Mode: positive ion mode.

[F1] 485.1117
116.984(2.96) 152.050(2.32) 177.017(2.56)
211.061(2.08) 278.149(2.32)(C17H21NNaO+) 285.161(2.56)
287.076(2.16) 303.122(2.00) 363.943(2.08)
485.112(100.00)(C23H21F3N2NaO3S+ precursor)
-> Best ion formula, uncertain: C23H21F3N2NaO3S+. Another ion of the same compound would help confirm this. It comes off at 5.9 min.

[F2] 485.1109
113.077(5.43)(C7H10F+) 151.998(7.24)(C4H4F2NOS+) 161.984(7.45)
177.901(6.24) 194.910(6.24) 271.041(7.04)
289.102(5.23) 349.757(5.63) 379.133(7.24)
485.111(100.00)(C23H21F3N2NaO3S+ precursor)
-> Best ion formula, uncertain: C23H21F3N2NaO3S+. Another ion of the same compound would help confirm this. It comes off at 6.0 min.

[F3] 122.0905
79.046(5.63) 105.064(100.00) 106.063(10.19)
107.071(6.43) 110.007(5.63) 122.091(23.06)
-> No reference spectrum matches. No confident formula. Mass differences fit NH3 to 105.064. It comes off at 6.6 min.

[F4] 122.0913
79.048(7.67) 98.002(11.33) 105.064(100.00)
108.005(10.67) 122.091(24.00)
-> Best ion formula, uncertain: C3H12N3O2+. This scan alone may not settle the call. It comes off at 6.9 min.

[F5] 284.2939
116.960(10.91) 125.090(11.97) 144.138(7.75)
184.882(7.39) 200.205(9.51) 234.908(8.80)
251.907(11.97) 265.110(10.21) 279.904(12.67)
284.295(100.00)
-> Best ion formula, uncertain: C18H38NO+. It comes off at 7.0 min.

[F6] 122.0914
79.049(21.64) 104.056(7.46) 105.064(100.00)(C3H9N2O2+ (loss of NH3))
106.066(8.58) 117.944(5.22) 122.091(38.43)(C3H12N3O2+ precursor)
-> Ion C3H12N3O2+, likely [M+H]+ of C3H11N3O2; structure open. This scan alone may not settle the call. It comes off at 7.0 min.

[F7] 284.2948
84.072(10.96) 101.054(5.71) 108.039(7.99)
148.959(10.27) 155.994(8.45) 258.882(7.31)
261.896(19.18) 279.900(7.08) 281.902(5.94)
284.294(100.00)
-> Best ion formula, uncertain: C18H38NO+. It comes off at 7.7 min.

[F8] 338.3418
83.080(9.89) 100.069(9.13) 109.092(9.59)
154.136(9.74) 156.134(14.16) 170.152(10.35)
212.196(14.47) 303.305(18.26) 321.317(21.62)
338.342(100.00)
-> The ion is C22H44NO+. This scan alone may not settle the call. It comes off at 7.8 min.

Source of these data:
Organism listed for the study: Homo sapiens
Mass spectrometer: maXis
Preparation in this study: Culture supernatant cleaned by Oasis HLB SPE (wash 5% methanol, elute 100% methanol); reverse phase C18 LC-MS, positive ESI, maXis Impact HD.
Run details: strain: Ralstonia sp. 5 2 56FAA; setting: aerobic; extract: SPE, 100% methanol elution; method: C18 reverse phase, positive ESI, maXis Impact HD; material: culture supernatant; medium: tryptic soy broth
Project: HMP cultures full set
